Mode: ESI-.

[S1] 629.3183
629.3177 (100%) <precursor>, 611.3066 (44%), 375.2178 (27%) <C22H31O5->, 233.1546 (22%) <C15H21O2->, 59.0139 (18%) <C2H3O2->, 393.2286 (14%) <C22H33O6->, 211.1336 (13%) <C12H19O3->, 71.0139 (13%) <C3H3O2->, 97.0659 (12%) <C6H9O->, 143.0715 (10%) <C7H11O3->
357.2071 (10%) <C22H29O4->, 101.0246 (9%) <C4H5O3->, 249.1496 (8%) <C15H21O3->, 96.9603 (7%)
-> The ion is C31H49O13-. CE 27.5.

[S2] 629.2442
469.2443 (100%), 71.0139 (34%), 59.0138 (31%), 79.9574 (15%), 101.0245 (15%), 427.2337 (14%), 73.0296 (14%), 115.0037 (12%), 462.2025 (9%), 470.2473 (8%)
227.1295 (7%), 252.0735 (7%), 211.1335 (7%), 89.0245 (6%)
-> Fragments with one fitting formula: 115.0037 C4H3O4-, 101.0245 C4H5O3-, 89.0245 C3H5O3-, 73.0296 C3H5O2-, 71.0139 C3H3O2-, 59.0138 C2H3O2-. Ranked ion formulas (unconfirmed): C34H37N4O6S- (91% of fragment height). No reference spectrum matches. CE 27.5.

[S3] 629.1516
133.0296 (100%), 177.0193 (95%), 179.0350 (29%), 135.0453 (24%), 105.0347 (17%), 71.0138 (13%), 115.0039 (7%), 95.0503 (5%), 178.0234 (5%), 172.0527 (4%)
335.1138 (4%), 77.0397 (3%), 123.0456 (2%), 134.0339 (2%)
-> Fragments with one fitting formula: 115.0039 C4H3O4-, 95.0503 C6H7O-, 71.0138 C3H3O2-. No confident formula. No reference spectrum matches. CE 27.5.

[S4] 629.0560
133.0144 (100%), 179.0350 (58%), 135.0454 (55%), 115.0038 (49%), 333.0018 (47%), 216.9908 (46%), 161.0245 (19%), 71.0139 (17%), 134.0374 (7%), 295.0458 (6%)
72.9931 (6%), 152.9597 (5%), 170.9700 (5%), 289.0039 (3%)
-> Fragments with one fitting formula: 115.0038 C4H3O4-, 72.9931 C2HO3-, 71.0139 C3H3O2-. No confident formula. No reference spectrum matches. CE 27.5.

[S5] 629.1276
593.1508 (100%), 283.0246 (47%), 285.0405 (33%) <C15H9O6->, 299.0201 (26%), 61.9883 (23%), 301.0347 (23%) <C9H14ClO9->, 255.0299 (22%), 447.0935 (20%), 431.0983 (11%), 430.0923 (11%) <C21H18O10-•>
271.0248 (9%), 446.0849 (9%), 284.0310 (8%), 397.1343 (7%)
-> The ion is C27H30ClO15-. CE 27.5.

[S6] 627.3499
627.3505 (100%) <precursor>, 127.0515 (33%) <C5H7N2O2->, 59.0138 (25%) <C2H3O2->, 145.0620 (25%) <C5H9N2O3->, 128.0355 (16%) <C5H6NO3->, 71.0138 (10%) <C3H3O2->, 109.0408 (6%) <C5H5N2O->, 101.0245 (5%) <C4H5O3->, 73.0295 (5%) <C3H5O2->, 609.3378 (3%)
89.0245 (3%) <C3H5O3->, 113.0246 (3%) <C5H5O3->, 85.0295 (3%) <C4H5O2->, 83.0138 (2%) <C4H3O2->
-> C31H51N2O11-; most likely C31H52N2O11 as [M-H]-. No structure assigned. CE 27.5.

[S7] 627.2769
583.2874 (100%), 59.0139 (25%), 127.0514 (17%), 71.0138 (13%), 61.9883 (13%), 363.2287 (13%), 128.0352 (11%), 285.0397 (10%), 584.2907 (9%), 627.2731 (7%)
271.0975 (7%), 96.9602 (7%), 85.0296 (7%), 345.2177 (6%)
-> Precursor loses CO2 to 583.2874. Fragments with one fitting formula: 128.0352 C5H6NO3-, 127.0514 C5H7N2O2-, 85.0296 C4H5O2-, 71.0138 C3H3O2-, 59.0139 C2H3O2-. No confident formula. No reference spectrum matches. CE 27.5.

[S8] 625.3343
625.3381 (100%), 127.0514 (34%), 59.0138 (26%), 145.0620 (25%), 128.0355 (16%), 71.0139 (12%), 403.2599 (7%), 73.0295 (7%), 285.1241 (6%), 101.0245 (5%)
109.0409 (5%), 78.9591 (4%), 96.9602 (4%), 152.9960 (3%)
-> Fragments with one fitting formula: 145.0620 C5H9N2O3-, 128.0355 C5H6NO3-, 127.0514 C5H7N2O2-, 109.0409 C5H5N2O-, 101.0245 C4H5O3-, 73.0295 C3H5O2-, 71.0139 C3H3O2-, 59.0138 C2H3O2-. No confident formula. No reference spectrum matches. CE 27.5.

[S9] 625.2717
625.2713 (100%) <precursor>, 183.1390 (67%) <C11H19O2->, 59.0138 (20%) <C2H3O2->, 71.0138 (17%) <C3H3O2->, 89.0245 (13%) <C3H5O3->, 101.0245 (11%) <C4H5O3->, 227.1285 (10%) <C12H19O4->, 165.1284 (9%) <C11H17O->, 397.1350 (8%) <C15H25O12->, 415.1455 (5%) <C15H27O13->
113.0246 (5%) <C5H5O3->, 61.9884 (4%), 119.0350 (4%) <C4H7O4->, 85.0295 (4%) <C4H5O2->
-> Best ion formula, uncertain: C27H45O16-. CE 27.5.

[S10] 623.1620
313.0355 (100%) <C16H9O7->, 315.0512 (71%) <C16H11O7->, 477.1039 (66%) <C22H21O12->, 461.1089 (63%) <C22H21O11->, 623.1616 (60%) <precursor>, 270.0171 (33%), 460.1017 (24%) <C22H20O11-•>, 300.0276 (21%) <C15H8O7-•>, 242.0224 (19%), 314.0420 (16%)
285.0407 (14%) <C15H9O6->, 271.0244 (13%), 299.0198 (10%), 243.0299 (9%) <C13H7O5->
-> C28H31O16-; most likely C28H32O16 as [M-H]-. No structure assigned. CE 27.5.
Possible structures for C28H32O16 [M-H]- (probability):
  COc1cc(-c2oc3cc(OC4OC(C)C(O)C(O)C4O)cc(O)c3c(=O)c2OC2OC(CO)C(O)C(O)C2O)ccc1O, p=0.24
  none of these, p=0.76

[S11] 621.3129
577.3223 (100%), 59.0138 (98%) <C2H3O2->, 373.2595 (38%) <C20H37O6->, 223.1339 (24%) <C13H19O3->, 71.0139 (23%) <C3H3O2->, 96.9602 (18%), 397.1352 (18%) <C15H25O12->, 101.0246 (15%) <C4H5O3->, 278.1182 (14%), 535.2199 (11%)
578.3279 (11%), 89.0244 (10%) <C3H5O3->, 113.0243 (9%) <C5H5O3->, 85.0295 (9%) <C4H5O2->
-> C29H49O14-; most likely C29H50O14 as [M-H]-. No structure assigned. CE 27.5.

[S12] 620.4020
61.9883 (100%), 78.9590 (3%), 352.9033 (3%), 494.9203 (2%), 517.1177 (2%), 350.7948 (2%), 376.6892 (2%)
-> Ranked ion formulas (unconfirmed): C31H58NO11- (41% of fragment height). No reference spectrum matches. CE 27.5.

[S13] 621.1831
163.0400 (100%) <C9H7O3->, 133.0143 (77%) <C4H5O5->, 119.0501 (45%) <C8H7O->, 71.0138 (37%) <C3H3O2->, 115.0037 (33%) <C4H3O4->, 165.0008 (20%), 167.0174 (15%), 208.9912 (14%), 133.0292 (11%) <C8H5O2->, 211.0063 (10%)
371.0205 (9%), 301.0509 (8%), 179.0350 (6%) <C9H7O4->, 84.9455 (5%)
-> Best ion formula, uncertain: C29H33O15-. CE 27.5.

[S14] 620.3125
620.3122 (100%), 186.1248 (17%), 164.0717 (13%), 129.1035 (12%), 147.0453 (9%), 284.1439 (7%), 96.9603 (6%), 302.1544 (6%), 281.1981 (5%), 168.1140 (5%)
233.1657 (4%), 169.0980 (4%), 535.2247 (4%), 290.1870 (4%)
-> Fragments with one fitting formula: 129.1035 C6H13N2O-. No confident formula. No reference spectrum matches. CE 27.5.

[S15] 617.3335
59.0139 (100%) <C2H3O2->, 148.0531 (18%) <C9H8O2-•>, 163.0767 (17%) <C10H11O2->, 152.9956 (5%), 78.9590 (4%), 381.1310 (3%), 61.9883 (3%), 249.1867 (2%), 69.9057 (2%), 69.9096 (2%)
-> C34H49O10-; most likely C34H50O10 as [M-H]-. No structure assigned. CE 27.5.

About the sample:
Study organism: Raphanus sativus
Acquired on: Q Exactive
Dataset: Reference metabolome of Raphanus sativus, several tissues, redundant spectra removed
